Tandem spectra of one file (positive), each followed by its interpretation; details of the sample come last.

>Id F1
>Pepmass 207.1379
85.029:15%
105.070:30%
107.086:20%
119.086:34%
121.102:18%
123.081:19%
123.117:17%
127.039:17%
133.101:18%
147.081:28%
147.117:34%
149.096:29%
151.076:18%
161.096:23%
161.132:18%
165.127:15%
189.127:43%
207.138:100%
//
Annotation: Precursor loses H2O to 189.127, C2H6O to 161.096, C4H8 to 151.076, C2H4O2 to 147.117. Small ions: 165.127 C11H17O+, 161.132 C12H17+, 149.096 C10H13O+, 147.117 C11H15+, 123.117 C9H15+, 123.081 C8H11O+, 119.086 C9H11+, 107.086 C8H11+, 105.070 C8H9+, 85.029 C4H5O2+. Elutes at 1.6 min.

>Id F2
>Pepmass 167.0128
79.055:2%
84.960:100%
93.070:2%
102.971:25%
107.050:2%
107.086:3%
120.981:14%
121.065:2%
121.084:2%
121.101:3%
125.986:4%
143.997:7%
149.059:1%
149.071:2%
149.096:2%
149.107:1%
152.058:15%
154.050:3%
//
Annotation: Reads as inorganic or metal-containing ion. Confidence 0.80. Elutes at 1.6 min.

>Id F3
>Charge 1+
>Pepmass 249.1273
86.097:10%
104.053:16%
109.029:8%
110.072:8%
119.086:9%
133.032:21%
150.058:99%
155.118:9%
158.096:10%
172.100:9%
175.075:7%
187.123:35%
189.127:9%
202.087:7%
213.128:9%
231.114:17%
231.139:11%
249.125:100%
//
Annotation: Small ions: 155.118 C8H15N2O+, 119.086 C9H11+, 86.097 C5H12N+. Elutes at 1.6 min.

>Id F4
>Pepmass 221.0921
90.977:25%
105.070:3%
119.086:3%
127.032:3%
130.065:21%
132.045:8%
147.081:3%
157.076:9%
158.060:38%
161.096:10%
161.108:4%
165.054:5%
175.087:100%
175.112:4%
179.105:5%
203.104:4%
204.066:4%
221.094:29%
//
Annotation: Tentatively Oxindolylalanine, NC(CC1C(=O)Nc2ccccc21)C(=O)O (C11H12N2O3, [M+H]+). Confidence 0.61. Elutes at 1.7 min.
Peak formulas, by exact mass: m/z 221.094 C11H13N2O3+ precursor; m/z 175.087 C10H11N2O+ loss of CH2O2; m/z 165.054 C9H9O3+ loss of C2H4N2; m/z 158.060 C10H8NO+ loss of CH5NO2; m/z 157.076 C10H9N2+ loss of CH2O2 + H2O; m/z 132.045 C8H6NO+ loss of C3H7NO2; m/z 130.065 C9H8N+ loss of C2H5NO3
Chance of each structure for C11H12N2O3 [M+H]+: Oxindolylalanine, NC(CC1C(=O)Nc2ccccc21)C(=O)O (0.61); O=C(O)C1CC2c3ccccc3NOC2N1 (0.04); 2-(3-amino-2-oxo-3,4-dihydro-1H-quinolin-4-yl)acetic acid, NC1C(=O)Nc2ccccc2C1CC(=O)O (0.04); O=C(O)C1CC2(O)c3ccccc3NC2N1 (0.03); something else (0.28)

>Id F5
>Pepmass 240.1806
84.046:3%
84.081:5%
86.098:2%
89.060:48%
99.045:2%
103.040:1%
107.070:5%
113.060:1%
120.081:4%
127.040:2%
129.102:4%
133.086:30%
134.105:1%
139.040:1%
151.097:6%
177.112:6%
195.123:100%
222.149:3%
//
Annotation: [M+NH4]+ of C10H22O5, probably 3,6,9,12-Tetraoxatetradecan-1-ol, CCOCCOCCOCCOCCO. Confidence 0.72. Elutes at 1.7 min.
Peak formulas, by exact mass: m/z 195.123 C8H19O5+ loss of C2H7N; m/z 177.112 C8H17O4+ loss of C2H9NO; m/z 151.097 C6H15O4+ (piece *OCCOCCOCCO); m/z 107.070 C4H11O3+ (piece *OCCOCCO); m/z 89.060 C4H9O2+
Chance of each structure for C10H22O5 [M+NH4]+: 3,6,9,12-Tetraoxatetradecan-1-ol, CCOCCOCCOCCOCCO (0.72); something else (0.28)

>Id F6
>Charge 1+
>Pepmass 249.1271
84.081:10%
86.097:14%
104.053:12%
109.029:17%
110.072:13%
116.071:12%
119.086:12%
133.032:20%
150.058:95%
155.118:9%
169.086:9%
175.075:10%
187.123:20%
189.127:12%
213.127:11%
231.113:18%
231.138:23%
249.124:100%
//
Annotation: Candidate ion formulas, none certain: C10H21N2O3S+ 0.57. The first would be C10H20N2O3S as [M+H]+. If C10H21N2O3S+: assigned ions: 169.086 C9H13O3+, 155.118 C8H15N2O+, 150.058 C5H12NO2S+, 133.032 C5H9O2S+, 119.086 C9H11+, 116.071 C5H10NO2+, 109.029 C6H5O2+, 104.053 C4H10NS+, 86.097 C5H12N+, 84.081 C5H10N+. Elutes at 1.8 min.

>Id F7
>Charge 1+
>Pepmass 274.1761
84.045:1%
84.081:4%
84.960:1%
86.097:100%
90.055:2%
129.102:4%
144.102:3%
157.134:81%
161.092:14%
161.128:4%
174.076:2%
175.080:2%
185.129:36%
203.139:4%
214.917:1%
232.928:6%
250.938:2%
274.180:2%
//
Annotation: Ion C12H24N3O4+, likely [M+H]+ of C12H23N3O4; structure open. Class: Polypeptides. Confidence 1.00. Elutes at 1.8 min.
Peak formulas, by exact mass: m/z 203.139 C9H19N2O3+ loss of C3H5NO; m/z 185.129 C9H17N2O2+ loss of C3H7NO2; m/z 161.092 C6H13N2O3+; m/z 157.134 C8H17N2O+; m/z 86.097 C5H12N+
Chance of each structure for C12H23N3O4 [M+H]+: Leu-Ala-Ala, CC(C)CC(N)C(=O)NC(C)C(=O)NC(C)C(=O)O (0.27); Ile-Ala-Ala, CCC(C)C(N)C(=O)NC(C)C(=O)NC(C)C(=O)O (0.11); Ala-Ile-Ala, CCC(C)C(NC(=O)C(C)N)C(=O)NC(C)C(=O)O (0.06); Ala-Leu-Ala, CC(C)CC(NC(=O)C(C)N)C(=O)NC(C)C(=O)O (0.04); something else (0.52)

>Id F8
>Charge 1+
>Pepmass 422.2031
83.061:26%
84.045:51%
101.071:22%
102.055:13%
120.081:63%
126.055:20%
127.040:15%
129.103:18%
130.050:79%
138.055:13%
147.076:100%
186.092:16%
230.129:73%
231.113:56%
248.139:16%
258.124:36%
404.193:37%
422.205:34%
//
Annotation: [M+H]+ of C19H27N5O6; probably Gln-Phe-Gln, NC(=O)CCC(N)C(=O)NC(Cc1ccccc1)C(=O)NC(CCC(N)=O)C(=O)O or a near isomer. Confidence 0.72. Elutes at 1.8 min.
Peak formulas, by exact mass: m/z 422.205 C19H28N5O6+ precursor; m/z 404.193 C19H26N5O5+ loss of H2O; m/z 258.124 C14H16N3O2+; m/z 248.139 C13H18N3O2+; m/z 231.113 C13H15N2O2+; m/z 230.129 C13H16N3O+; m/z 186.092 C12H12NO+; m/z 147.076 C5H11N2O3+; m/z 138.055 C7H8NO2+; m/z 130.050 C5H8NO3+; m/z 129.103 C6H13N2O+; m/z 127.040 C6H7O3+; m/z 126.055 C6H8NO2+; m/z 120.081 C8H10N+; m/z 102.055 C4H8NO2+; m/z 101.071 C4H9N2O+; m/z 84.045 C4H6NO+; m/z 83.061 C4H7N2+
Chance of each structure for C19H27N5O6 [M+H]+: Gln-Phe-Gln, NC(=O)CCC(N)C(=O)NC(Cc1ccccc1)C(=O)NC(CCC(N)=O)C(=O)O (0.72); something else (0.28)

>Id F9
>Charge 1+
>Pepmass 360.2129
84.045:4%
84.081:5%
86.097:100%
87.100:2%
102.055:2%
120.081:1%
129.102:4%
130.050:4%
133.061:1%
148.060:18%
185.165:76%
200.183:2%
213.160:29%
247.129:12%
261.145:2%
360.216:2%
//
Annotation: Tentatively Ile-Val-Glu, CCC(C)C(N)C(=O)NC(C(=O)NC(CCC(=O)O)C(=O)O)C(C)C or a related isomer (C16H29N3O6, [M+H]+). Confidence 0.52. Elutes at 1.9 min.
Peak formulas, by exact mass: m/z 360.216 C16H30N3O6+ precursor; m/z 247.129 C10H19N2O5+; m/z 213.160 C11H21N2O2+; m/z 185.165 C10H21N2O+; m/z 148.060 C5H10NO4+; m/z 130.050 C5H8NO3+; m/z 129.102 C6H13N2O+; m/z 86.097 C5H12N+; m/z 84.081 C5H10N+; m/z 84.045 C4H6NO+
Chance of each structure for C16H29N3O6 [M+H]+: Leu-Val-Glu, CC(C)CC(N)C(=O)NC(C(=O)NC(CCC(=O)O)C(=O)O)C(C)C (0.18); Ile-Val-Glu, CCC(C)C(N)C(=O)NC(C(=O)NC(CCC(=O)O)C(=O)O)C(C)C (0.09); Val-Leu-Glu, CC(C)CC(NC(=O)C(N)C(C)C)C(=O)NC(CCC(=O)O)C(=O)O (0.04); something else (0.69)

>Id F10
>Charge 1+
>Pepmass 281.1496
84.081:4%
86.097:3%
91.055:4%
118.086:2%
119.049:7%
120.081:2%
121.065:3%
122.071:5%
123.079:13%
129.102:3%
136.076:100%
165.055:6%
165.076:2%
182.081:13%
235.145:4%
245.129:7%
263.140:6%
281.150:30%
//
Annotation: Ion C14H21N2O4+, likely [M+H]+ of C14H20N2O4; structure open. Confidence 0.96. Elutes at 2.0 min.
Peak formulas, by exact mass: m/z 281.150 C14H21N2O4+ precursor; m/z 263.140 C14H19N2O3+ loss of H2O; m/z 245.129 C14H17N2O2+ loss of 2 H2O; m/z 182.081 C9H12NO3+ loss of C5H9NO; m/z 165.055 C9H9O3+; m/z 136.076 C8H10NO+; m/z 119.049 C8H7O+; m/z 91.055 C7H7+
Chance of each structure for C14H20N2O4 [M+H]+: Val-Tyr, CC(C)C(N)C(=O)NC(Cc1ccc(O)cc1)C(=O)O (0.13); 2-(5-aminopentanoylamino)-3-(4-hydroxyphenyl)propanoic acid, NCCCCC(=O)NC(Cc1ccc(O)cc1)C(=O)O (0.09); Tyrosyl-Valine, CC(C)C(NC(=O)C(N)Cc1ccc(O)cc1)C(=O)O (0.06); something else (0.72)

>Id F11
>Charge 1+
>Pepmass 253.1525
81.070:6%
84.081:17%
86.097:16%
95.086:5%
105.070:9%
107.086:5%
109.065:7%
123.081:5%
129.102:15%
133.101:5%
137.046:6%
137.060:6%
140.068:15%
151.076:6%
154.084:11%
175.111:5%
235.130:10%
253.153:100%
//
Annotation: Small ions: 129.102 C6H13N2O+, 95.086 C7H11+, 86.097 C5H12N+, 84.081 C5H10N+, 81.070 C6H9+. Possible markers: 86.097 (leucine or isoleucine immonium), 84.081 (lysine or pipecolate immonium). Elutes at 2.1 min.

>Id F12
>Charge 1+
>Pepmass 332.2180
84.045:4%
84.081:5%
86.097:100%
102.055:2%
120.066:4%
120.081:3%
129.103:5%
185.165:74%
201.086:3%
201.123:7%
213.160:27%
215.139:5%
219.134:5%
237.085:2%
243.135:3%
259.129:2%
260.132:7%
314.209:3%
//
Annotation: Tentatively Leu-Val-Thr, CC(C)CC(N)C(=O)NC(C(=O)NC(C(=O)O)C(C)O)C(C)C or a related isomer (C15H29N3O5, [M+H]+). Class: Polypeptides. Confidence 0.50. Elutes at 2.1 min.
Peak formulas, by exact mass: m/z 219.134 C9H19N2O4+; m/z 215.139 C10H19N2O3+; m/z 213.160 C11H21N2O2+; m/z 201.123 C9H17N2O3+; m/z 185.165 C10H21N2O+; m/z 129.103 C6H13N2O+; m/z 120.066 C4H10NO3+; m/z 86.097 C5H12N+; m/z 84.081 C5H10N+
Chance of each structure for C15H29N3O5 [M+H]+: Leu-Val-Thr, CC(C)CC(N)C(=O)NC(C(=O)NC(C(=O)O)C(C)O)C(C)C (0.09); Val-Leu-Thr, CC(C)CC(NC(=O)C(N)C(C)C)C(=O)NC(C(=O)O)C(C)O (0.05); Ile-Val-Thr, CCC(C)C(N)C(=O)NC(C(=O)NC(C(=O)O)C(C)O)C(C)C (0.04); something else (0.82)

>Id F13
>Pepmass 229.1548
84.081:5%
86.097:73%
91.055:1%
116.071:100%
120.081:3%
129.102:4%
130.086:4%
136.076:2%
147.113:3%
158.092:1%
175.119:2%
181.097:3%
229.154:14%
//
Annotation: Tentatively H-Ile-Pro-OH, CCC(C)C(N)C(=O)N1CCCC1C(=O)O or a related isomer (C11H20N2O3, [M+H]+). Confidence 0.51. Elutes at 2.2 min.
Peak formulas, by exact mass: m/z 229.154 C11H21N2O3+ precursor; m/z 129.102 C6H13N2O+; m/z 116.071 C5H10NO2+; m/z 86.097 C5H12N+; m/z 84.081 C5H10N+
Chance of each structure for C11H20N2O3 [M+H]+: H-Ile-Pro-OH, CCC(C)C(N)C(=O)N1CCCC1C(=O)O (0.18); Leucylproline, CC(C)CC(N)C(=O)N1CCCC1C(=O)O (0.14); something else (0.68)

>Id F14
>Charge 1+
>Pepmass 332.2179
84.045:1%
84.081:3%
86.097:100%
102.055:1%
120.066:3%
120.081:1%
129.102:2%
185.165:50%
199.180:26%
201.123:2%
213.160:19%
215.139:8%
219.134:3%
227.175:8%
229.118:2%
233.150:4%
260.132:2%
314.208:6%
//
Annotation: Ion C15H30N3O5+, likely [M+H]+ of C15H29N3O5; structure open. Confidence 0.97. Elutes at 2.2 min.
Peak formulas, by exact mass: m/z 314.208 C15H28N3O4+ loss of H2O; m/z 233.150 C10H21N2O4+ loss of C5H9NO; m/z 227.175 C12H23N2O2+; m/z 215.139 C10H19N2O3+; m/z 213.160 C11H21N2O2+; m/z 199.180 C11H23N2O+; m/z 185.165 C10H21N2O+; m/z 86.097 C5H12N+
Chance of each structure for C15H29N3O5 [M+H]+: Ile-Ile-Ser, CCC(C)C(N)C(=O)NC(C(=O)NC(CO)C(=O)O)C(C)CC (0.09); Ile-Leu-Ser, CCC(C)C(N)C(=O)NC(CC(C)C)C(=O)NC(CO)C(=O)O (0.08); Leu-Ile-Ser, CCC(C)C(NC(=O)C(N)CC(C)C)C(=O)NC(CO)C(=O)O (0.07); Leu-Leu-Ser, CC(C)CC(N)C(=O)NC(CC(C)C)C(=O)NC(CO)C(=O)O (0.05); something else (0.71)

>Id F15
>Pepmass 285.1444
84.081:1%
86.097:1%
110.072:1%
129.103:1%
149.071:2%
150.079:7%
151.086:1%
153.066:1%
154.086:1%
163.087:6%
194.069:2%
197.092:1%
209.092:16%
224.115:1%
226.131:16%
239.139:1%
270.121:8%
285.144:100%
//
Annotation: [M+H]+ of C13H20N2O5, probably Palythene, CC=CNC1=C(OC)C(=NCC(=O)O)CC(O)(CO)C1. Class: Carboxylic acids and derivatives. Confidence 0.73. Elutes at 2.3 min.
Peak formulas, by exact mass: m/z 285.144 C13H21N2O5+ precursor; m/z 270.121 C12H18N2O5+•; m/z 239.139 C12H19N2O3+ loss of CH2O2; m/z 226.131 C11H18N2O3+•; m/z 209.092 C10H13N2O3+ loss of C3H8O2; m/z 197.092 C9H13N2O3+ loss of C4H8O2; m/z 194.069 C9H10N2O3+•; m/z 163.087 C9H11N2O+; m/z 154.086 C8H12NO2+; m/z 153.066 C7H9N2O2+; m/z 151.086 C8H11N2O+; m/z 150.079 C8H10N2O+•; m/z 149.071 C8H9N2O+; m/z 129.103 C6H13N2O+; m/z 86.097 C5H12N+; m/z 84.081 C5H10N+
Chance of each structure for C13H20N2O5 [M+H]+: Palythene, CC=CNC1=C(OC)C(=NCC(=O)O)CC(O)(CO)C1 (0.73); something else (0.27)

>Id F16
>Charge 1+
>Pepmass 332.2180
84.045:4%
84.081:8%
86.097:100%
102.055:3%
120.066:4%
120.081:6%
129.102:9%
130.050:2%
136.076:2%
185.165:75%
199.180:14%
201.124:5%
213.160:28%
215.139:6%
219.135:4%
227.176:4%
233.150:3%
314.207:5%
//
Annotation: Tentatively Leu-Val-Thr, CC(C)CC(N)C(=O)NC(C(=O)NC(C(=O)O)C(C)O)C(C)C or a related isomer (C15H29N3O5, [M+H]+). Confidence 0.50. Elutes at 2.3 min.
Peak formulas, by exact mass: m/z 314.207 C15H28N3O4+ loss of H2O; m/z 227.176 C12H23N2O2+; m/z 219.135 C9H19N2O4+; m/z 215.139 C10H19N2O3+; m/z 213.160 C11H21N2O2+; m/z 201.124 C9H17N2O3+; m/z 199.180 C11H23N2O+; m/z 185.165 C10H21N2O+; m/z 129.102 C6H13N2O+; m/z 120.081 C8H10N+; m/z 120.066 C4H10NO3+; m/z 86.097 C5H12N+; m/z 84.081 C5H10N+; m/z 84.045 C4H6NO+
Chance of each structure for C15H29N3O5 [M+H]+: Leu-Val-Thr, CC(C)CC(N)C(=O)NC(C(=O)NC(C(=O)O)C(C)O)C(C)C (0.09); Val-Leu-Thr, CC(C)CC(NC(=O)C(N)C(C)C)C(=O)NC(C(=O)O)C(C)O (0.05); Ile-Val-Thr, CCC(C)C(N)C(=O)NC(C(=O)NC(C(=O)O)C(C)O)C(C)C (0.04); something else (0.82)

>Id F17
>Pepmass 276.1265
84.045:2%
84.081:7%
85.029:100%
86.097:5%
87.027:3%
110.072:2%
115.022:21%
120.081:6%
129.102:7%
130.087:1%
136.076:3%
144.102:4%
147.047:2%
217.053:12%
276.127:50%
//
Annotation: Tentative composition C12H22NO4S+. Confidence 0.88. Elutes at 2.4 min.
Peak formulas, by exact mass: m/z 276.127 C12H22NO4S+ precursor; m/z 217.053 C9H13O4S+ loss of C3H9N; m/z 120.081 C8H10N+; m/z 115.022 C5H7OS+; m/z 86.097 C5H12N+; m/z 85.029 C4H5O2+; m/z 84.081 C5H10N+

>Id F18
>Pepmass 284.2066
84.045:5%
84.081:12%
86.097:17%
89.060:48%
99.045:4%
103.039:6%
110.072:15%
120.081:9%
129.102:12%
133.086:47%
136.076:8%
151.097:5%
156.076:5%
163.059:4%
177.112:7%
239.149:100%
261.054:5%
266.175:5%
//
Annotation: Ion C12H30NO6+, likely [M+NH4]+ of C12H26O6; structure open. Confidence 0.83. Elutes at 2.5 min.
Peak formulas, by exact mass: m/z 239.149 C10H23O6+ loss of C2H7N; m/z 151.097 C6H15O4+; m/z 103.039 C4H7O3+; m/z 99.045 C5H7O2+; m/z 89.060 C4H9O2+

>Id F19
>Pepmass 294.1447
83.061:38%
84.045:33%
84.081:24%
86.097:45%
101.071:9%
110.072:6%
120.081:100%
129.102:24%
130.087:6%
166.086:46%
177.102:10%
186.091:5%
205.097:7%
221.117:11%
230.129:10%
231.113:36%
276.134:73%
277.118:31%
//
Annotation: Tentatively Gln-Phe, NC(=O)CCC(N)C(=O)NC(Cc1ccccc1)C(=O)O or a related isomer (C14H19N3O4, [M+H]+). Class: Carboxylic acids and derivatives. Confidence 0.52. Elutes at 2.5 min.
Peak formulas, by exact mass: m/z 277.118 C14H17N2O4+ loss of NH3; m/z 276.134 C14H18N3O3+ loss of H2O; m/z 231.113 C13H15N2O2+ loss of CH5NO2; m/z 230.129 C13H16N3O+ loss of CH2O2 + H2O; m/z 221.117 C13H17O3+ loss of CH3N3O; m/z 205.097 C11H13N2O2+ loss of C3H7NO2; m/z 186.091 C12H12NO+; m/z 177.102 C10H13N2O+; m/z 166.086 C9H12NO2+; m/z 130.087 C6H12NO2+; m/z 129.102 C6H13N2O+; m/z 120.081 C8H10N+; m/z 110.072 C5H8N3+; m/z 101.071 C4H9N2O+; m/z 86.097 C5H12N+; m/z 84.081 C5H10N+; m/z 84.045 C4H6NO+; m/z 83.061 C4H7N2+
Chance of each structure for C14H19N3O4 [M+H]+: Gln-Phe, NC(=O)CCC(N)C(=O)NC(Cc1ccccc1)C(=O)O (0.42); Phe-Gln, NC(=O)CCC(NC(=O)C(N)Cc1ccccc1)C(=O)O (0.03); something else (0.55)

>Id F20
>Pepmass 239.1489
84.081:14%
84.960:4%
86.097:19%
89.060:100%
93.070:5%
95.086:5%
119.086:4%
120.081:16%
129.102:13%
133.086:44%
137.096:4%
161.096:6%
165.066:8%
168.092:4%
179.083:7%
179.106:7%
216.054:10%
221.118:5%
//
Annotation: Small ions: 129.102 C6H13N2O+, 120.081 C8H10N+, 89.060 C4H9O2+, 86.097 C5H12N+, 84.081 C5H10N+. Possible markers: 120.081 (phenylalanine immonium), 89.060 (polyethylene glycol unit), 86.097 (leucine or isoleucine immonium). Elutes at 2.6 min.

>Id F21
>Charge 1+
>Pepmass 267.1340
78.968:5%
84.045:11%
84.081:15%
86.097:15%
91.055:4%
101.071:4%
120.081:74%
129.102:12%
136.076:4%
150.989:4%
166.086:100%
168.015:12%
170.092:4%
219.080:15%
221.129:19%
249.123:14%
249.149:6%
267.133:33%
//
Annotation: [M+H]+ of C13H18N2O4; probably H-Thr-Phe-OH, CC(O)C(N)C(=O)NC(Cc1ccccc1)C(=O)O or a near isomer. Confidence 0.71. Elutes at 2.6 min.
Peak formulas, by exact mass: m/z 267.133 C13H19N2O4+ precursor; m/z 249.123 C13H17N2O3+ loss of H2O; m/z 221.129 C12H17N2O2+ loss of CH2O2; m/z 166.086 C9H12NO2+; m/z 136.076 C8H10NO+; m/z 129.102 C6H13N2O+; m/z 120.081 C8H10N+; m/z 101.071 C4H9N2O+; m/z 91.055 C7H7+; m/z 86.097 C5H12N+; m/z 84.081 C5H10N+; m/z 84.045 C4H6NO+
Chance of each structure for C13H18N2O4 [M+H]+: H-Thr-Phe-OH, CC(O)C(N)C(=O)NC(Cc1ccccc1)C(=O)O (0.29); something else (0.71)

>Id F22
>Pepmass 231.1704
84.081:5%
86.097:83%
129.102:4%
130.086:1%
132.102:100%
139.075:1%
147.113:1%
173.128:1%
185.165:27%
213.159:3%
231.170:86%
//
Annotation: Ion C11H23N2O3+, likely [M+H]+ of C11H22N2O3; structure open. Class: Carboxylic acids and derivatives. Confidence 0.99. Elutes at 2.6 min.
Peak formulas, by exact mass: m/z 231.170 C11H23N2O3+ precursor; m/z 185.165 C10H21N2O+ loss of CH2O2; m/z 132.102 C6H14NO2+ loss of C5H9NO; m/z 129.102 C6H13N2O+; m/z 86.097 C5H12N+; m/z 84.081 C5H10N+
Chance of each structure for C11H22N2O3 [M+H]+: Valylleucine, CC(C)CC(NC(=O)C(N)C(C)C)C(=O)O (0.25); ValylIsoleucine, CCC(C)C(NC(=O)C(N)C(C)C)C(=O)O (0.11); Leucylvaline, CC(C)CC(N)C(=O)NC(C(=O)O)C(C)C (0.04); something else (0.60)

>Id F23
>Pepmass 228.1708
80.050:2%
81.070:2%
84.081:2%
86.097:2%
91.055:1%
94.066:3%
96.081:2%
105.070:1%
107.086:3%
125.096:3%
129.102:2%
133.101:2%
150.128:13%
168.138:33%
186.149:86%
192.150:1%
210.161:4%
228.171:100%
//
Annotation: Tentative composition C11H22N3O2+. Confidence 0.80. Elutes at 2.6 min.
Peak formulas, by exact mass: m/z 228.171 C11H22N3O2+ precursor; m/z 210.161 C11H20N3O+ loss of H2O; m/z 186.149 C10H20NO2+ loss of CH2N2; m/z 168.138 C10H18NO+ loss of CH4N2O; m/z 150.128 C10H16N+ loss of CH6N2O2

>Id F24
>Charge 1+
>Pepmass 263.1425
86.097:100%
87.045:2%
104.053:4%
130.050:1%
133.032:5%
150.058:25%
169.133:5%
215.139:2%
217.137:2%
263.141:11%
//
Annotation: [M+H]+ of C11H22N2O3S; probably Leu-met, CSCCC(NC(=O)C(N)CC(C)C)C(=O)O or a near isomer. Confidence 0.75. Elutes at 2.7 min.
Peak formulas, by exact mass: m/z 263.141 C11H23N2O3S+ precursor; m/z 169.133 C9H17N2O+ loss of C2H6O2S; m/z 150.058 C5H12NO2S+; m/z 133.032 C5H9O2S+; m/z 104.053 C4H10NS+; m/z 86.097 C5H12N+
Chance of each structure for C11H22N2O3S [M+H]+: Leu-met, CSCCC(NC(=O)C(N)CC(C)C)C(=O)O (0.25); H-Ile-Met-OH, CCC(C)C(N)C(=O)NC(CCSC)C(=O)O (0.07); something else (0.68)

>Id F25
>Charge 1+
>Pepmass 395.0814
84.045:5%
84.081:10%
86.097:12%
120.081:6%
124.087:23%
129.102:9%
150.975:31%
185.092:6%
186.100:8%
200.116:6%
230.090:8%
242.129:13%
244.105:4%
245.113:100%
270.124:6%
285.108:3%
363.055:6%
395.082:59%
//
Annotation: Small ions: 129.102 C6H13N2O+, 124.087 C6H10N3+, 120.081 C8H10N+, 86.097 C5H12N+, 84.081 C5H10N+. Elutes at 2.7 min.

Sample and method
Source given for the study: environmental samples
Mass spectrometer: Q Exactive
Sample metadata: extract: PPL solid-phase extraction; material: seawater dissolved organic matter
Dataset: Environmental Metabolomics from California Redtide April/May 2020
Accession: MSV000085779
